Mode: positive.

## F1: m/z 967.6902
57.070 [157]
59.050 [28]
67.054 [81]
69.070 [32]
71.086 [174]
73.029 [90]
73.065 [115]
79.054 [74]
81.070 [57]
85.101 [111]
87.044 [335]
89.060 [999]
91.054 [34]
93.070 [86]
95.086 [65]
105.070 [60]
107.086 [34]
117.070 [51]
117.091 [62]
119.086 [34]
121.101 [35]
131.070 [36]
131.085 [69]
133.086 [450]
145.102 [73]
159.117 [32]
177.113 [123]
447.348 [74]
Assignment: Low-mass fragments fit 145.102 C11H13+, 131.085 C10H11+, 117.091 C6H13O2+, 117.070 C9H9+, 105.070 C8H9+, 95.086 C7H11+, 93.070 C7H9+, 89.060 C4H9O2+, 87.044 C4H7O2+, 85.101 C6H13+, 81.070 C6H9+, 79.054 C6H7+, 73.065 C4H9O+, 73.029 C3H5O2+, 71.086 C5H11+, 67.054 C5H7+, 57.070 C4H9+. Often a marker: 89.060 (polyethylene glycol unit); isomers are possible. RT = 493 s

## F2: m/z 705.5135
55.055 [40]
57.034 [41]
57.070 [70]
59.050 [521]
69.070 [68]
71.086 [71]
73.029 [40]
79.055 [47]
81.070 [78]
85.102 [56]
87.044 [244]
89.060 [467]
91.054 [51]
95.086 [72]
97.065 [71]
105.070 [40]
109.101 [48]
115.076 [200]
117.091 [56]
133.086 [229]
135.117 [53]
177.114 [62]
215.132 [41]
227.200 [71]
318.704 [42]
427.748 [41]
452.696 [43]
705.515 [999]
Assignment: Formula candidates: C38H73O11+ (93% of fragment height). If right, neutral C38H72O11, [M+H]+. Under C38H73O11+: assigned ions: 227.200 C14H27O2+, 135.117 C10H15+, 117.091 C6H13O2+, 115.076 C6H11O2+, 109.101 C8H13+, 105.070 C8H9+, 97.065 C6H9O+, 95.086 C7H11+, 91.054 C7H7+, 87.044 C4H7O2+, 85.102 C6H13+, 81.070 C6H9+, 79.055 C6H7+, 73.029 C3H5O2+, 71.086 C5H11+, 69.070 C5H9+, 59.050 C3H7O+, 57.070 C4H9+, 57.034 C3H5O+, 55.055 C4H7+. RT = 494 s

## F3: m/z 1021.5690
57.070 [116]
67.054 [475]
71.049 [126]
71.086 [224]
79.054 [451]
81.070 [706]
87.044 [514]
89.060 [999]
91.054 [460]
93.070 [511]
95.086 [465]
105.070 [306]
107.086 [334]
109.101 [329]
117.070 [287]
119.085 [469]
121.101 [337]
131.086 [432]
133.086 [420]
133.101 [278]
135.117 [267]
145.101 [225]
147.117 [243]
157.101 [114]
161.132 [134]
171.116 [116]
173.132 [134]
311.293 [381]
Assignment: Low-mass fragments fit 173.132 C13H17+, 171.116 C13H15+, 161.132 C12H17+, 157.101 C12H13+, 147.117 C11H15+, 145.101 C11H13+, 135.117 C10H15+, 131.086 C10H11+, 121.101 C9H13+, 119.085 C9H11+, 117.070 C9H9+, 109.101 C8H13+, 107.086 C8H11+, 105.070 C8H9+, 95.086 C7H11+, 93.070 C7H9+, 91.054 C7H7+, 89.060 C4H9O2+, 87.044 C4H7O2+, 81.070 C6H9+, 79.054 C6H7+, 71.086 C5H11+, 71.049 C4H7O+, 67.054 C5H7+, 57.070 C4H9+. Often a marker: 91.054 (benzyl or tropylium), 89.060 (polyethylene glycol unit); isomers are possible. RT = 495 s

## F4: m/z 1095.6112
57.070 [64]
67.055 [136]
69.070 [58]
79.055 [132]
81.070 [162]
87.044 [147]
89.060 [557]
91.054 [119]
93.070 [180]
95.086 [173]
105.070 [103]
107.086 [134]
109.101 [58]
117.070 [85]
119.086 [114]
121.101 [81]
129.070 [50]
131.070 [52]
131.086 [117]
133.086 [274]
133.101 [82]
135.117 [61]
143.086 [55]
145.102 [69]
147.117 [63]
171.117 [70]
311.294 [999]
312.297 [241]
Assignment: Low-mass fragments fit 171.117 C13H15+, 147.117 C11H15+, 145.102 C11H13+, 143.086 C11H11+, 135.117 C10H15+, 131.086 C10H11+, 131.070 C6H11O3+, 129.070 C10H9+, 121.101 C9H13+, 119.086 C9H11+, 117.070 C9H9+, 109.101 C8H13+, 107.086 C8H11+, 105.070 C8H9+, 95.086 C7H11+, 93.070 C7H9+, 91.054 C7H7+, 89.060 C4H9O2+, 87.044 C4H7O2+, 81.070 C6H9+, 79.055 C6H7+, 69.070 C5H9+, 67.055 C5H7+, 57.070 C4H9+. Often a marker: 89.060 (polyethylene glycol unit); isomers are possible. RT = 495 s

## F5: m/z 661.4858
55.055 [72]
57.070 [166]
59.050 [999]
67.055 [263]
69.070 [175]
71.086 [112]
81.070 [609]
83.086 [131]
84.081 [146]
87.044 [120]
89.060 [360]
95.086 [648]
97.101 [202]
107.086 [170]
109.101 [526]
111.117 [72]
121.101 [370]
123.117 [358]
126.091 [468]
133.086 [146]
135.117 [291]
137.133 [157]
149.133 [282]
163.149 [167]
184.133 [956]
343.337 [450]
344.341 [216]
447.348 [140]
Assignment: Low-mass fragments fit 163.149 C12H19+, 149.133 C11H17+, 137.133 C10H17+, 135.117 C10H15+, 126.091 C7H12NO+, 123.117 C9H15+, 121.101 C9H13+, 111.117 C8H15+, 109.101 C8H13+, 107.086 C8H11+, 97.101 C7H13+, 95.086 C7H11+, 89.060 C4H9O2+, 87.044 C4H7O2+, 84.081 C5H10N+, 83.086 C6H11+, 81.070 C6H9+, 71.086 C5H11+, 69.070 C5H9+, 67.055 C5H7+, 59.050 C3H7O+, 57.070 C4H9+, 55.055 C4H7+. Often a marker: 89.060 (polyethylene glycol unit); isomers are possible. RT = 496 s

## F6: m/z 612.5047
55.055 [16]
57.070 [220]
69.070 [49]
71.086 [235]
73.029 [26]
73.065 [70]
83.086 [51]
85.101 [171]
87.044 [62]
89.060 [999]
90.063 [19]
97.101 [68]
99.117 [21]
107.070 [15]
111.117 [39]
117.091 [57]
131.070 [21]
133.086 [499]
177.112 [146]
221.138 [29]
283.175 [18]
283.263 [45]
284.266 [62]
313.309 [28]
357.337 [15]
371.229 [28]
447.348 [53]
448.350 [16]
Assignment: [M+NH4]+ of C32H66O9; a weak lead is CCCCCCCCCCCCOCCOCCOCCOCCOCCOCCOCCOCCOCCCC or something close to it. Confidence 0.63. RT = 496 s.
Ranked candidates for C32H66O9 [M+NH4]+: 63% CCCCCCCCCCCCOCCOCCOCCOCCOCCOCCOCCOCCOCCCC; 4% CCCCCCCCCCCCCCCCOCCOCCOCCOCCOCCOCCOCCOCCO; 33% not listed
Assigned peaks: m/z 283.263 C18H35O2+; m/z 117.091 C6H13O2+; m/z 97.101 C7H13+; m/z 87.044 C4H7O2+; m/z 85.101 C6H13+; m/z 83.086 C6H11+; m/z 73.065 C4H9O+; m/z 71.086 C5H11+; m/z 69.070 C5H9+; m/z 57.070 C4H9+

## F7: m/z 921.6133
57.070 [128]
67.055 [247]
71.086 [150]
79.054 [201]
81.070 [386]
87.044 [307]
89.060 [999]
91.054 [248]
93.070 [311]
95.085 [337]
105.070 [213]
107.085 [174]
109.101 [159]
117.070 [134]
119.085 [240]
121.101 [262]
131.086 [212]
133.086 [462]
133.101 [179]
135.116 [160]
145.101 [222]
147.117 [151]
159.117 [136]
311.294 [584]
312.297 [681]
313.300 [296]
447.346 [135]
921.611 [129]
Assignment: C46H90NaO16+; most likely C46H90O16 as [M+Na]+. No structure assigned. Another ion of the same compound would help confirm this. Confidence 0.84. RT = 500 s.
Assigned peaks: m/z 921.611 precursor; m/z 447.346 C28H47O4+; m/z 311.294 C20H39O2+; m/z 159.117 C12H15+; m/z 147.117 C11H15+; m/z 145.101 C11H13+; m/z 135.116 C10H15+; m/z 131.086 C10H11+; m/z 121.101 C9H13+; m/z 119.085 C9H11+; m/z 117.070 C9H9+; m/z 109.101 C8H13+; m/z 107.085 C8H11+; m/z 105.070 C8H9+; m/z 95.085 C7H11+; m/z 93.070 C7H9+; m/z 91.054 C7H7+; m/z 89.060 C4H9O2+; m/z 87.044 C4H7O2+; m/z 81.070 C6H9+; m/z 79.054 C6H7+; m/z 71.086 C5H11+; m/z 67.055 C5H7+; m/z 57.070 C4H9+

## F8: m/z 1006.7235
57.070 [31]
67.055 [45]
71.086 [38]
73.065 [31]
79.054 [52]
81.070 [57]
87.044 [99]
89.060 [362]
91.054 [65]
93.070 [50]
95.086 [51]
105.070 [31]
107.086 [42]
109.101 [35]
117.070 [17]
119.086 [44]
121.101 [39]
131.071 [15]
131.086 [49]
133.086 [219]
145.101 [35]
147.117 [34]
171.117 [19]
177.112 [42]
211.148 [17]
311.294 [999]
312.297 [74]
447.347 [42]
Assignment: C50H104NO18+; most likely C50H100O18 as [M+NH4]+. No structure assigned. Confidence 0.90. RT = 501 s.
Ranked candidates for C50H100O18 [M+NH4]+: 16% CCCCCCCCCCCCCCCCCC(=O)OCCOCCOCCOCCOCCOCCOCCOCCOCCOCCOCCOCCOCCOCCOCCOCCO (in silico); 84% not listed
Assigned peaks: m/z 447.347 C28H47O4+; m/z 311.294 C20H39O2+; m/z 177.112 C8H17O4+; m/z 131.086 C10H11+; m/z 119.086 C9H11+; m/z 107.086 C8H11+; m/z 95.086 C7H11+; m/z 93.070 C7H9+; m/z 91.054 C7H7+; m/z 89.060 C4H9O2+; m/z 87.044 C4H7O2+; m/z 81.070 C6H9+; m/z 79.054 C6H7+; m/z 67.055 C5H7+

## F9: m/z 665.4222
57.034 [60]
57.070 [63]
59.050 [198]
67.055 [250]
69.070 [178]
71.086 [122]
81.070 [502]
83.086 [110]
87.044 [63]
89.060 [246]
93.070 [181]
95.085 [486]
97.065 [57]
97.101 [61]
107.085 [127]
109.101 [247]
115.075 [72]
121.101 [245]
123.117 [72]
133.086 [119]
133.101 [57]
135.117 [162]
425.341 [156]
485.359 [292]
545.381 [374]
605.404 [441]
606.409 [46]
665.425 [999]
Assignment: Tentative composition C35H62NaO10+. Confidence 0.77. RT = 501 s.
Assigned peaks: m/z 665.425 precursor; m/z 545.381 C31H54NaO6+ (C4H8O4 lost); m/z 485.359 C29H50NaO4+ (C6H12O6 lost); m/z 425.341 C27H46NaO2+; m/z 135.117 C10H15+; m/z 123.117 C9H15+; m/z 121.101 C9H13+; m/z 115.075 C6H11O2+; m/z 109.101 C8H13+; m/z 107.085 C8H11+; m/z 97.101 C7H13+; m/z 97.065 C6H9O+; m/z 95.085 C7H11+; m/z 93.070 C7H9+; m/z 87.044 C4H7O2+; m/z 83.086 C6H11+; m/z 81.070 C6H9+; m/z 71.086 C5H11+; m/z 69.070 C5H9+; m/z 67.055 C5H7+; m/z 59.050 C3H7O+; m/z 57.070 C4H9+; m/z 57.034 C3H5O+

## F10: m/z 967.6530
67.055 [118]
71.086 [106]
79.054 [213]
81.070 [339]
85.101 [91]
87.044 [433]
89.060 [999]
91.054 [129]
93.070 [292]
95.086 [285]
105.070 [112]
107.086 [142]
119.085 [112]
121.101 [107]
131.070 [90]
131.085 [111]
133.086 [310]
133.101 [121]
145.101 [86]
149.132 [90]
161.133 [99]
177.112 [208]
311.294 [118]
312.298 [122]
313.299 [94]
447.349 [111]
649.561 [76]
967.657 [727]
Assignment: C48H96NaO17+; most likely C48H96O17 as [M+Na]+. No structure assigned. Another ion of the same compound would help confirm this. Confidence 0.74. RT = 501 s.
Assigned peaks: m/z 967.657 precursor; m/z 649.561 C37H77O8+; m/z 311.294 C20H39O2+; m/z 177.112 C8H17O4+; m/z 161.133 C12H17+; m/z 149.132 C11H17+; m/z 145.101 C11H13+; m/z 131.085 C10H11+; m/z 131.070 C6H11O3+; m/z 121.101 C9H13+; m/z 119.085 C9H11+; m/z 107.086 C8H11+; m/z 105.070 C8H9+; m/z 95.086 C7H11+; m/z 93.070 C7H9+; m/z 91.054 C7H7+; m/z 89.060 C4H9O2+; m/z 87.044 C4H7O2+; m/z 85.101 C6H13+; m/z 81.070 C6H9+; m/z 79.054 C6H7+; m/z 71.086 C5H11+; m/z 67.055 C5H7+

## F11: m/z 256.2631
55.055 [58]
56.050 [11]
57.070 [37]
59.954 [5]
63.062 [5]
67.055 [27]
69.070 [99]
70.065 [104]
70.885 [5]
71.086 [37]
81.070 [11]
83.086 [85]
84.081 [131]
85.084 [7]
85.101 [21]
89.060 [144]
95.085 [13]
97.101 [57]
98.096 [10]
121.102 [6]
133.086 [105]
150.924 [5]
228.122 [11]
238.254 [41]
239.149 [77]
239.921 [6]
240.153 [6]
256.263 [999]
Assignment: C16H34NO+; most likely C16H33NO as [M+H]+. No structure assigned. Confidence 0.71. RT = 503 s.
Assigned peaks: m/z 256.263 precursor; m/z 238.254 C16H32N+ (H2O lost); m/z 98.096 C6H12N+ (C10H22O lost); m/z 97.101 C7H13+ (C9H21NO lost); m/z 95.085 C7H11+ (C9H23NO lost); m/z 85.101 C6H13+ (C10H21NO lost); m/z 84.081 C5H10N+ (C11H24O lost); m/z 83.086 C6H11+ (C10H23NO lost); m/z 81.070 C6H9+ (C10H25NO lost); m/z 71.086 C5H11+ (C11H23NO lost); m/z 70.065 C4H8N+ (C12H26O lost); m/z 69.070 C5H9+ (C11H25NO lost); m/z 67.055 C5H7+ (C11H27NO lost); m/z 57.070 C4H9+ (C12H25NO lost); m/z 56.050 C3H6N+; m/z 55.055 C4H7+

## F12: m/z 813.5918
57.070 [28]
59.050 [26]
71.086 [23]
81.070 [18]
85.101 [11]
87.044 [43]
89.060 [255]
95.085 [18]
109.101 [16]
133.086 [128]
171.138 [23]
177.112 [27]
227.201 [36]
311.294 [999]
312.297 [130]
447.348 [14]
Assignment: [M+H]+ of C42H84O14; a weak lead is CCCCCCCCCCCCCCCCCC(=O)OCCOCCOCCOCCOCCOCCOCCOCCOCCOCCOCCOCCO or something close to it. Confidence 0.67. RT = 506 s.
Ranked candidates for C42H84O14 [M+H]+: 67% CCCCCCCCCCCCCCCCCC(=O)OCCOCCOCCOCCOCCOCCOCCOCCOCCOCCOCCOCCO; 33% not listed
Assigned peaks: m/z 311.294 C20H39O2+; m/z 89.060 C4H9O2+; m/z 87.044 C4H7O2+

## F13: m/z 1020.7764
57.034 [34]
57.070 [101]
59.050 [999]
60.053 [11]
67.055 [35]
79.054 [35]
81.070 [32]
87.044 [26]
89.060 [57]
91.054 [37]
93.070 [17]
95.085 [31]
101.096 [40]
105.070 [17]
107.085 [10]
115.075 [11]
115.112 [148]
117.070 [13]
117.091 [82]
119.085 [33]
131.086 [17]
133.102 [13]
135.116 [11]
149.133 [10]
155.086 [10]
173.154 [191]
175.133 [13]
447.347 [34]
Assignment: Low-mass fragments fit 173.154 C10H21O2+, 117.091 C6H13O2+, 115.112 C7H15O+, 89.060 C4H9O2+, 59.050 C3H7O+, 57.070 C4H9+. RT = 506 s

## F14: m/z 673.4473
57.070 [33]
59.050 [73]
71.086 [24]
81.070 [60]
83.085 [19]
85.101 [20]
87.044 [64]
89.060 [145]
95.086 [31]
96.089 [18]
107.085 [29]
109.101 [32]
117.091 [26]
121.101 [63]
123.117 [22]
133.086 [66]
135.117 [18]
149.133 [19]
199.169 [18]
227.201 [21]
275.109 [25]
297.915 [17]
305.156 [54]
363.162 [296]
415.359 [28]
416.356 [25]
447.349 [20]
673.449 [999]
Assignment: [M+Na]+ of C34H66O11; a weak lead is CCCCCCCCCCCCCCCCCC(=O)OCCOCCOCCOCCOCCOCCOCCOCC(=O)O or something close to it. Confidence 0.51. RT = 508 s.
Ranked candidates for C34H66O11 [M+Na]+: 39% CCCCCCCCCCCCCCCCCC(=O)OCCOCCOCCOCCOCCOCCOCCOCC(=O)O; 61% not listed
Assigned peaks: m/z 673.449 precursor; m/z 363.162 C14H28NaO9+; m/z 305.156 C12H26NaO7+; m/z 227.201 C14H27O2+; m/z 199.169 C12H23O2+; m/z 149.133 C11H17+; m/z 135.117 C10H15+; m/z 123.117 C9H15+; m/z 121.101 C9H13+; m/z 117.091 C6H13O2+; m/z 109.101 C8H13+; m/z 107.085 C8H11+; m/z 95.086 C7H11+; m/z 89.060 C4H9O2+; m/z 87.044 C4H7O2+; m/z 85.101 C6H13+; m/z 83.085 C6H11+; m/z 81.070 C6H9+; m/z 71.086 C5H11+; m/z 59.050 C3H7O+; m/z 57.070 C4H9+

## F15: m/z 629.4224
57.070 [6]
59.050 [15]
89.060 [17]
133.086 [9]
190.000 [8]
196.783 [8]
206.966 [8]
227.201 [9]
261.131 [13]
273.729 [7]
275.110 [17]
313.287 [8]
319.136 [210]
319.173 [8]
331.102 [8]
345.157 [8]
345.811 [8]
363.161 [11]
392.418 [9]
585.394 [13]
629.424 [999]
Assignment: [M+Na]+ of C32H62O10; a weak lead is CCCCCCCCCCCCCCCCCC(=O)OCCOCCOCCOCCOCCOCCOCC(=O)O or something close to it. Confidence 0.62. RT = 508 s.
Ranked candidates for C32H62O10 [M+Na]+: 62% CCCCCCCCCCCCCCCCCC(=O)OCCOCCOCCOCCOCCOCCOCC(=O)O; 3% polysorbate 60, CCCCCCCCCCCCCCCCCC(=O)OCCOCC(OCCO)C1OCC(OCCO)C1OCCO; 35% not listed
Assigned peaks: m/z 629.424 precursor; m/z 363.161 C14H28NaO9+; m/z 319.136 C12H24NaO8+; m/z 275.110 C10H20NaO7+; m/z 261.131 C10H22NaO6+; m/z 227.201 C14H27O2+; m/z 89.060 C4H9O2+; m/z 59.050 C3H7O+

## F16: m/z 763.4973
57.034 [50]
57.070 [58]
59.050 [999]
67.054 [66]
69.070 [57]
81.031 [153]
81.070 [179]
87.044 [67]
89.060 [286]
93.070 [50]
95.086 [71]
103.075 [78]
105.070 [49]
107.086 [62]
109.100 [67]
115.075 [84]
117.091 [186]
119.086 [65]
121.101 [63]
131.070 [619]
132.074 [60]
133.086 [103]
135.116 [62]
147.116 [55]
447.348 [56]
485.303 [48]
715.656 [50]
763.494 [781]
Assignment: Low-mass fragments fit 135.116 C10H15+, 131.070 C6H11O3+, 121.101 C9H13+, 119.086 C9H11+, 117.091 C6H13O2+, 115.075 C6H11O2+, 109.100 C8H13+, 107.086 C8H11+, 103.075 C5H11O2+, 95.086 C7H11+, 93.070 C7H9+, 89.060 C4H9O2+, 87.044 C4H7O2+, 81.070 C6H9+, 69.070 C5H9+, 67.054 C5H7+, 59.050 C3H7O+, 57.070 C4H9+, 57.034 C3H5O+. Often a marker: 89.060 (polyethylene glycol unit); isomers are possible. RT = 509 s

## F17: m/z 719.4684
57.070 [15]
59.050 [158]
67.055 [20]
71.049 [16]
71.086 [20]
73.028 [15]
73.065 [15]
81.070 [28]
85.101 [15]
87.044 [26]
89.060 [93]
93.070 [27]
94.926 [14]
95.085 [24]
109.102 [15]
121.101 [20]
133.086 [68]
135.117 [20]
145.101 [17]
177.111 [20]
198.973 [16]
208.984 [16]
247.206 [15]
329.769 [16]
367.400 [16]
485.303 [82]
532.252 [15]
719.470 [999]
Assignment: Low-mass fragments fit 145.101 C11H13+, 135.117 C10H15+, 121.101 C9H13+, 109.102 C8H13+, 95.085 C7H11+, 93.070 C7H9+, 89.060 C4H9O2+, 87.044 C4H7O2+, 85.101 C6H13+, 81.070 C6H9+, 73.065 C4H9O+, 73.028 C3H5O2+, 71.086 C5H11+, 71.049 C4H7O+, 67.055 C5H7+, 59.050 C3H7O+, 57.070 C4H9+. Often a marker: 89.060 (polyethylene glycol unit); isomers are possible. RT = 509 s

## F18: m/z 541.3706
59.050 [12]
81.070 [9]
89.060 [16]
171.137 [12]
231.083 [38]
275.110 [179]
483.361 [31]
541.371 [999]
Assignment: Likely CCCCCCCCCCCCCCCCCC(=O)OCCOCCOCCOCCOCC(=O)O or a close isomer (C28H54O8, [M+Na]+). Class: Carboxylic acids and derivatives. Confidence 0.76. RT = 509 s.
Ranked candidates for C28H54O8 [M+Na]+: 76% CCCCCCCCCCCCCCCCCC(=O)OCCOCCOCCOCCOCC(=O)O; 24% not listed
Assigned peaks: m/z 541.371 precursor; m/z 275.110 C10H20NaO7+; m/z 231.083 C8H16NaO6+; m/z 81.070 C6H9+; m/z 59.050 C3H7O+

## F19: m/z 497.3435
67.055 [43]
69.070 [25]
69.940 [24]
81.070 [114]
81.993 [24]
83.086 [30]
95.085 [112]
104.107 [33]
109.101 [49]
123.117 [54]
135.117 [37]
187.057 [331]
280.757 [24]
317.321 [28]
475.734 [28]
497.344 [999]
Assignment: C26H50NaO7+; most likely C26H50O7 as [M+Na]+. No structure assigned. A better scan would help confirm this. Confidence 0.70. RT = 512 s.
Assigned peaks: m/z 497.344 precursor; m/z 317.321 C23H41+ (C3H9NaO7 lost); m/z 187.057 C6H12NaO5+; m/z 135.117 C10H15+; m/z 123.117 C9H15+; m/z 109.101 C8H13+; m/z 95.085 C7H11+; m/z 83.086 C6H11+; m/z 81.070 C6H9+; m/z 69.070 C5H9+; m/z 67.055 C5H7+

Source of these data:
Species: Homo sapiens
MS platform: Q Exactive
Study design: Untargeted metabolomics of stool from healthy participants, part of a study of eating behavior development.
Clinical group: healthy
Extract: ethanol-water (9:1)
Method: C18 RP-UHPLC, Q Exactive, positive mode
Material: stool
Study: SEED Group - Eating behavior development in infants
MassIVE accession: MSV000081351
